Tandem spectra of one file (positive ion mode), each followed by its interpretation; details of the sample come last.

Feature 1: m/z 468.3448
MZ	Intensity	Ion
468.3460	0.48	C23H51NO6P+ (precursor)
327.2898	0.54	C20H39O3+
313.2747	0.07	C19H37O3+
184.0733	0.16	C5H15NO4P+
125.0000	0.06	C2H6O4P+
104.1070	1.00	C5H14NO+
86.0968	0.08	C5H12N+
71.0857	0.08	C5H11+
58.0655	0.20	C3H8N+
57.0703	0.07	C4H9+
-> Probably LPC O-15:0, C23H50NO6P, as [M+H]+. Confidence 0.77. RT = 17.1 min

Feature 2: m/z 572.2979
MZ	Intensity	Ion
387.2895	1.00	C25H39O3+
207.8269	0.17
184.0734	0.74	C5H15NO4P+
105.0703	0.06	C8H9+
93.0699	0.07	C7H9+
86.0967	0.06	C5H12N+
81.0702	0.06	C6H9+
79.0542	0.07	C6H7+
76.0218	0.07
67.0545	0.08	C5H7+
-> A weak lead: LPS 22:5, C28H46NO9P, [M+H]+. Confidence 0.58. RT = 16.9 min

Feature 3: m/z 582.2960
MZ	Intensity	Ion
582.2967	0.45	C28H50KNO7P+ (precursor)
523.2233	1.00	C25H41KO7P+
343.1936	0.06
207.9899	0.06
207.9673	0.08
162.9557	0.44	C2H5KO4P+
104.1069	0.07	C5H14NO+
86.0965	0.41	C5H12N+
-> Likely formula C28H50NO7P ([M+K]+, ion C28H50KNO7P+). Confidence 0.73. RT = 16.3 min

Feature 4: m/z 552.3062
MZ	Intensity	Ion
552.3063	0.70	C27H48NNaO7P+ (precursor)
509.2644	1.00	C25H43NaO7P+
411.2873	0.26	C25H40NaO3+
389.3040	0.17	C23H42NaO3+
164.0084	0.63	C2H8NNaO4P+
120.9662	0.62
95.0856	0.08	C7H11+
93.0701	0.07	C7H9+
81.0700	0.08	C6H9+
67.0542	0.09	C5H7+
-> Probably LPE 22:4, C27H48NO7P, as [M+Na]+. Confidence 0.90. RT = 17.0 min

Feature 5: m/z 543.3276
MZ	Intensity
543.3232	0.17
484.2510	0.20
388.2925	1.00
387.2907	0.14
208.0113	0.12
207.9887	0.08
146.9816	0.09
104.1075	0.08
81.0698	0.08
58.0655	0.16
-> Ranked ion formulas (unconfirmed): C27H47N2O9+ (score 0.31, explains 67%). Low-mass fragments fit 104.1075 C5H14NO+, 81.0698 C6H9+, 58.0655 C3H8N+. RT = 16.6 min

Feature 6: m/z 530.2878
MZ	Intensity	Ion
389.2673	1.00
269.2267	0.15	C20H29+
203.1794	0.18	C15H23+
157.0497	0.14	C7H9O4+
119.0856	0.14	C9H11+
103.0390	0.83	C4H7O3+
91.0542	0.16	C7H7+
81.0698	0.13	C6H9+
67.0544	0.14	C5H7+
57.0338	0.35	C3H5O+
-> Ion formula C26H45NO8P+; adduct and structure open. Confidence 0.92. RT = 16.7 min

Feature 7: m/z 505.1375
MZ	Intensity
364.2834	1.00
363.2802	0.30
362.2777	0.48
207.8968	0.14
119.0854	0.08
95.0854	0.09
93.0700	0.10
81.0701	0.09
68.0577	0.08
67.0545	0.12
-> Low-mass fragments fit 119.0854 C9H11+, 95.0854 C7H11+, 93.0700 C7H9+, 81.0701 C6H9+, 67.0545 C5H7+. RT = 16.2 min

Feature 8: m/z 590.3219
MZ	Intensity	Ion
590.3236	0.33	C30H50NNaO7P+ (precursor)
531.2485	1.00	C27H41NaO7P+
407.2557	0.27
385.2723	0.06
146.9819	0.53	C2H5NaO4P+
93.0697	0.07	C7H9+
91.0541	0.07	C7H7+
86.0966	0.29	C5H12N+
79.0542	0.06	C6H7+
67.0545	0.08	C5H7+
-> A weak lead: LPC 22:6, C30H50NO7P, [M+Na]+. Confidence 0.59. RT = 16.3 min

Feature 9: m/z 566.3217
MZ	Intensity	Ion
566.3218	0.46	C28H50NNaO7P+ (precursor)
507.2485	1.00	C25H41NaO7P+
383.2554	0.19
146.9818	0.50	C2H5NaO4P+
119.0857	0.05	C9H11+
93.0700	0.05	C7H9+
91.0543	0.05	C7H7+
86.0965	0.27	C5H12N+
81.0700	0.05	C6H9+
67.0544	0.05	C5H7+
-> Likely formula C28H50NO7P ([M+Na]+, ion C28H50NNaO7P+). Confidence 0.97. RT = 16.3 min

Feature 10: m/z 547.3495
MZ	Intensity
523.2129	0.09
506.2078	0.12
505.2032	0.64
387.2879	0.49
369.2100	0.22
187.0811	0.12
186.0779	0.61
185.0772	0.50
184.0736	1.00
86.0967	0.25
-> Low-mass fragments fit 86.0967 C5H12N+. RT = 16.4 min

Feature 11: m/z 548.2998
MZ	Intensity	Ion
363.2896	1.00	C23H39O3+
303.9124	0.05
185.0769	0.05
184.0730	0.16	C5H15NO4P+
107.0854	0.05	C8H11+
95.0855	0.10	C7H11+
93.0694	0.07	C7H9+
86.0964	0.04	C5H12N+
81.0700	0.08	C6H9+
67.0544	0.10	C5H7+
-> Probably LPS 20:3, C26H46NO9P, as [M+H]+. Confidence 0.89. RT = 17.1 min

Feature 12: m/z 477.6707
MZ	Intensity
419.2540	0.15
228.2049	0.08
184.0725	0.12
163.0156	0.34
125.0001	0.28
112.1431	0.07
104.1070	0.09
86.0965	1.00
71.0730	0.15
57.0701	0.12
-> Low-mass fragments fit 104.1070 C5H14NO+, 86.0965 C5H12N+, 57.0701 C4H9+. RT = 16.9 min

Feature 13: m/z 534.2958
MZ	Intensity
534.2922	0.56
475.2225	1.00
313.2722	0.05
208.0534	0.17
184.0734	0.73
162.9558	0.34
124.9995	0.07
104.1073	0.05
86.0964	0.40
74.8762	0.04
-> Precursor loses C3H9N to 475.2225. Low-mass fragments fit 104.1073 C5H14NO+, 86.0964 C5H12N+. RT = 17.0 min

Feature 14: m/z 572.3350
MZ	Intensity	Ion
387.2895	0.22	C25H39O3+
184.0734	1.00	C5H15NO4P+
125.0002	0.06	C2H6O4P+
86.0964	0.12	C5H12N+
-> Tentative composition C29H51NO8P+. Another ion of the same compound would help confirm this. Confidence 0.72. RT = 17.0 min

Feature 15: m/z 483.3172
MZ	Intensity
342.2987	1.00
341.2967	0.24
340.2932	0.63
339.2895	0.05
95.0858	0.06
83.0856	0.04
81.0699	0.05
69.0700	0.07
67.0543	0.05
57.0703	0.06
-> Precursor loses C2H8NO4P to 342.2987. Low-mass fragments fit 95.0858 C7H11+, 81.0699 C6H9+, 69.0700 C5H9+, 67.0543 C5H7+, 57.0703 C4H9+. RT = 17.0 min

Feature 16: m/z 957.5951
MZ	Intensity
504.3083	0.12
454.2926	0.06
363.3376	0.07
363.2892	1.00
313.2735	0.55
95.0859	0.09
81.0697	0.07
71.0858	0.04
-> Low-mass fragments fit 95.0859 C7H11+, 81.0697 C6H9+. RT = 16.6 min

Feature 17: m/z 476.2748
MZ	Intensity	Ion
476.2747	0.60	C21H44NNaO7P+ (precursor)
433.2325	1.00	C19H39NaO7P+
313.2739	0.49	C19H37O3+
164.0082	0.54	C2H8NNaO4P+
120.9661	0.46
95.0853	0.08	C7H11+
85.1014	0.06	C6H13+
83.0854	0.05	C6H11+
71.0858	0.10	C5H11+
57.0702	0.12	C4H9+
-> Likely formula C21H44NO7P ([M+Na]+, ion C21H44NNaO7P+). Confidence 0.99. RT = 16.6 min

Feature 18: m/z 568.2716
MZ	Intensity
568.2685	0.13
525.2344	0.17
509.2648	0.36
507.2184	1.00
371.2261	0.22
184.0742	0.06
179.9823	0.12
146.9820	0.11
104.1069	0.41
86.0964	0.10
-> Low-mass fragments fit 104.1069 C5H14NO+, 86.0964 C5H12N+. RT = 17.1 min

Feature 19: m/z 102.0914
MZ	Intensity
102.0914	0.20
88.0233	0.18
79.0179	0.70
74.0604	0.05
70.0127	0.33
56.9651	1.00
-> Tentative composition C5H12NO+. The call may need more than this one scan. Some main peaks are unassigned, so the spectrum may be mixed. RT = 16.7 min

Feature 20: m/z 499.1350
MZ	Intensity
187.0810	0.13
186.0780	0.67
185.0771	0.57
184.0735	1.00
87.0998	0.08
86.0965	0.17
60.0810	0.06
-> Low-mass fragments fit 86.0965 C5H12N+, 60.0810 C3H10N+. RT = 17.0 min

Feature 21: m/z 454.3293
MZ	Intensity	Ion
454.3295	0.58	C22H49NO6P+ (precursor)
313.2724	0.13
184.0735	0.13	C5H15NO4P+
124.9994	0.06	C2H6O4P+
104.1071	1.00	C5H14NO+
90.1022	0.04
86.0966	0.09	C5H12N+
60.0809	0.04	C3H10N+
-> Probably LPC O-14:0, C22H48NO6P, as [M+H]+. Confidence 0.79. RT = 16.3 min

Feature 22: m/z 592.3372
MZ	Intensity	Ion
592.3382	0.50	C30H52NNaO7P+ (precursor)
533.2642	1.00	C27H43NaO7P+
409.2712	0.24
387.2897	0.10	C25H39O3+
146.9818	0.77	C2H5NaO4P+
93.0700	0.09	C7H9+
86.0965	0.39	C5H12N+
81.0700	0.09	C6H9+
79.0543	0.07	C6H7+
67.0545	0.10	C5H7+
-> Probably LPC 22:5, C30H52NO7P, as [M+Na]+. Confidence 0.80. RT = 16.6 min

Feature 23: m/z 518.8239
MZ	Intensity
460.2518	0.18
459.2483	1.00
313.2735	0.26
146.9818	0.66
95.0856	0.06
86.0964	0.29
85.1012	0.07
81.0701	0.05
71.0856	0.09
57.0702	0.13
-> Low-mass fragments fit 95.0856 C7H11+, 86.0964 C5H12N+, 85.1012 C6H13+, 71.0856 C5H11+, 57.0702 C4H9+. RT = 17.0 min

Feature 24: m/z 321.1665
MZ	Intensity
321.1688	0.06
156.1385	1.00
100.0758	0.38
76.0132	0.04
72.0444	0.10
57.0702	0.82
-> Ranked ion formulas (unconfirmed): C14H29N2O2S2+ (score 0.71, explains 88%). Top candidate: [M+H]+ of C14H28N2O2S2. If C14H29N2O2S2+: peaks explained: 156.1385 C9H18NO+, 100.0758 C5H10NO+, 72.0444 C3H6NO+, 57.0702 C4H9+. RT = 17.1 min

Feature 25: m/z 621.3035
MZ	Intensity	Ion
361.2740	1.00	C23H37O3+
269.2261	0.16	C20H29+
203.1796	0.11	C15H23+
119.0855	0.11	C9H11+
95.0856	0.10	C7H11+
93.0700	0.11	C7H9+
91.0543	0.10	C7H7+
81.0699	0.13	C6H9+
79.0542	0.11	C6H7+
67.0544	0.12	C5H7+
-> A weak lead: LPI 20:4, C29H49O12P, [M+H]+. Confidence 0.55. RT = 16.8 min

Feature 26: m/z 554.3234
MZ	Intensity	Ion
385.2744	1.00	C25H37O3+
170.0580	0.73	C4H13NO4P+
107.0852	0.08	C8H11+
95.0854	0.07	C7H11+
93.0699	0.13	C7H9+
91.0542	0.15	C7H7+
81.0699	0.08	C6H9+
79.0543	0.14	C6H7+
72.0809	0.46	C4H10N+
67.0545	0.13	C5H7+
-> Likely formula C29H48NO7P ([M+H]+, ion C29H49NO7P+). Class: Glycerophospholipids. Confidence 0.79. RT = 16.4 min.
Chance of each structure for C29H48NO7P [M+H]+: 0.13 CCC=CCC=CCC=CCC=CCC=CCC=CCCC(=O)OCC(O)COP(=O)(O)OCCN(C)C (in silico); 0.07 CCC=CCC=CCC=CCC=CCC=CCC=CCCC(=O)OC(CO)COP(=O)(O)OCCN(C)C (in silico); 0.80 other

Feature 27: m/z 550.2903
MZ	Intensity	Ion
550.2908	0.62	C27H46NNaO7P+ (precursor)
507.2487	1.00	C25H41NaO7P+
409.2717	0.27
387.2894	0.20	C25H39O3+
164.0084	0.62	C2H8NNaO4P+
120.9662	0.61
95.0855	0.09	C7H11+
93.0700	0.09	C7H9+
81.0700	0.09	C6H9+
67.0545	0.10	C5H7+
-> Probably LPE 22:5, C27H46NO7P, as [M+Na]+. Confidence 0.80. RT = 16.4 min

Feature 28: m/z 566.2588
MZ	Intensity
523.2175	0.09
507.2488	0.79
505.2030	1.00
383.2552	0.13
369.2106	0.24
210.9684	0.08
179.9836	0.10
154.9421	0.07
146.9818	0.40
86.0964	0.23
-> Low-mass fragments fit 86.0964 C5H12N+. RT = 16.4 min

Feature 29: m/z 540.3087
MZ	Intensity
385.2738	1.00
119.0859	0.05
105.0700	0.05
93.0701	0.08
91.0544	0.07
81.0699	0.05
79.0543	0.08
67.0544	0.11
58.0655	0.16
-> Ranked ion formulas (unconfirmed): C28H47NO7P+ (score 0.58, explains 100%). Top candidate: [M+H]+ of C28H46NO7P. If C28H47NO7P+: fragments: 385.2738 C25H37O3+, 119.0859 C9H11+, 105.0700 C8H9+, 93.0701 C7H9+, 91.0544 C7H7+, 81.0699 C6H9+, 79.0543 C6H7+, 67.0544 C5H7+, 58.0655 C3H8N+. RT = 16.2 min

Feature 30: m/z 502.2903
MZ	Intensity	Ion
502.2905	0.75	C23H46NNaO7P+ (precursor)
459.2484	1.00	C21H41NaO7P+
361.2725	0.09	C21H38NaO3+
339.2895	0.39	C21H39O3+
164.0084	0.58	C2H8NNaO4P+
120.9662	0.53
95.0855	0.07	C7H11+
83.0856	0.08	C6H11+
81.0700	0.06	C6H9+
69.0700	0.08	C5H9+
-> Likely formula C23H46NO7P ([M+Na]+, ion C23H46NNaO7P+). Class: Glycerophospholipids. Confidence 1.00. RT = 16.9 min

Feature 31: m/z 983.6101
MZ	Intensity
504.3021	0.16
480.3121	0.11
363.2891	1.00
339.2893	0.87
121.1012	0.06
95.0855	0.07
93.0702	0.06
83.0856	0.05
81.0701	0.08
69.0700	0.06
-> Low-mass fragments fit 121.1012 C9H13+, 95.0855 C7H11+, 93.0702 C7H9+, 81.0701 C6H9+, 69.0700 C5H9+. RT = 16.9 min

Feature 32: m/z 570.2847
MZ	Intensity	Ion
385.2740	1.00	C25H37O3+
184.0732	0.20	C5H15NO4P+
107.0852	0.06	C8H11+
105.0700	0.07	C8H9+
104.1069	0.08	C5H14NO+
93.0699	0.10	C7H9+
91.0543	0.11	C7H7+
81.0699	0.05	C6H9+
79.0544	0.09	C6H7+
67.0546	0.12	C5H7+
-> Probably LPS 22:6, C28H44NO9P, as [M+H]+. Confidence 0.85. RT = 16.5 min

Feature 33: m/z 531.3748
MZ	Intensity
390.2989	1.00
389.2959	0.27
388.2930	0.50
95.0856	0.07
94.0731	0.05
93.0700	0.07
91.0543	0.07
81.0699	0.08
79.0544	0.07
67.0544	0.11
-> Low-mass fragments fit 95.0856 C7H11+, 93.0700 C7H9+, 91.0543 C7H7+, 81.0699 C6H9+, 79.0544 C6H7+, 67.0544 C5H7+. RT = 16.4 min

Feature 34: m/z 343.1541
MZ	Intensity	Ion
207.9879	0.07
163.0753	1.00	C10H11O2+
105.0336	0.55	C7H5O+
-> Tentatively Di(propylene glycol) dibenzoate, CC(COCC(C)OC(=O)c1ccccc1)OC(=O)c1ccccc1 (C20H22O5, [M+H]+). Confidence 0.52. RT = 16.7 min.
Chance of each structure for C20H22O5 [M+H]+: 0.52 Di(propylene glycol) dibenzoate, CC(COCC(C)OC(=O)c1ccccc1)OC(=O)c1ccccc1; 0.14 3-(3-benzoyloxypropoxy)propyl benzoate, O=C(OCCCOCCCOC(=O)c1ccccc1)c1ccccc1; 0.12 2-(2-benzoyloxypropoxy)propyl benzoate, CC(COC(=O)c1ccccc1)OCC(C)OC(=O)c1ccccc1; 0.04 3-(2-benzoyloxypropoxy)propyl benzoate, CC(COCCCOC(=O)c1ccccc1)OC(=O)c1ccccc1; 0.18 other

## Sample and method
Mass spectrometer: Q Exactive HF
Study design: Study of how the MYC co-factor Host Cell Factor-1 contributes to MYC-driven gene expression in a B cell lymphoma model using loss and gain of function.
Preparation in this study: Untargeted LC-MS on Q Exactive HF with data-dependent acquisition, reversed-phase and HILIC, positive mode.
Method: reversed-phase LC, positive mode, DDA
Run type: pooled QC
Data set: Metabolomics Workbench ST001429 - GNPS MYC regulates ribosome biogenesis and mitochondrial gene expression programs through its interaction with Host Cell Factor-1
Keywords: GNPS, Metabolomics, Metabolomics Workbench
